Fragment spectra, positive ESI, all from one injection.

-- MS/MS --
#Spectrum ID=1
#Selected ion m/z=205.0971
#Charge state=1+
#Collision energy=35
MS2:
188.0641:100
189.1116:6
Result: Tentative composition C11H13N2O2+. A better scan would help confirm this. Some main peaks are unassigned, so the spectrum may be mixed. RT 17.1 min.

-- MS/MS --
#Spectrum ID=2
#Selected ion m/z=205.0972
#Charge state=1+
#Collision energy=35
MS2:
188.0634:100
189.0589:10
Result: Tentative composition C11H13N2O2+. This ion alone may not settle the call. Some main peaks are unassigned, so the spectrum may be mixed. RT 17.2 min.

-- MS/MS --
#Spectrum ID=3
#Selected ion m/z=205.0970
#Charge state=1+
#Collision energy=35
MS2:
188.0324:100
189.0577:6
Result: Tentative composition C11H13N2O2+. This ion alone may not settle the call. Some main peaks are unassigned, so the spectrum may be mixed. RT 17.1 min.

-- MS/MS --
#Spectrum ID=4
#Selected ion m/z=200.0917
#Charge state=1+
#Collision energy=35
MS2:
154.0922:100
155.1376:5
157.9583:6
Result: The ion is C9H14NO4+. A better scan would help confirm this. Some main peaks are unassigned, so the spectrum may be mixed. RT 17.1 min.

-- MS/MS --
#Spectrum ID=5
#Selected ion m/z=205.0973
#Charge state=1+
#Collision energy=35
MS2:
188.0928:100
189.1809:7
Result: Tentative composition C11H13N2O2+. A better scan would help confirm this. Estimated probability 0.79. RT 17.2 min.

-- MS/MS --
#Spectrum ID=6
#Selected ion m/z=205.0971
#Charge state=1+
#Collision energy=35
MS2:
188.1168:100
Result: Tentative composition C11H13N2O2+. A better scan would help confirm this. Some main peaks are unassigned, so the spectrum may be mixed. RT 17.1 min.

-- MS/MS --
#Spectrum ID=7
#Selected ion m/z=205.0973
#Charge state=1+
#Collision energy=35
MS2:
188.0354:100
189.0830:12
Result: Tentative composition C11H13N2O2+. This ion alone may not settle the call. Some main peaks are unassigned, so the spectrum may be mixed. RT 17.2 min.

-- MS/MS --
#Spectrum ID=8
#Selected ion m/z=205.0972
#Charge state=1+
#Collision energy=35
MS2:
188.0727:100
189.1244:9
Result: The ion is C11H13N2O2+. A better scan would help confirm this. RT 17.2 min.

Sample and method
Listed for the study as a whole: Jatropha curcas, blank sample
Instrument: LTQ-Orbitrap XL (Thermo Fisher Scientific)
Sample: tissue: fruit; organism: Jatropha curcas; dev stage: stage 4; isolate: KDRI2022_SE15_JC0004
Dataset: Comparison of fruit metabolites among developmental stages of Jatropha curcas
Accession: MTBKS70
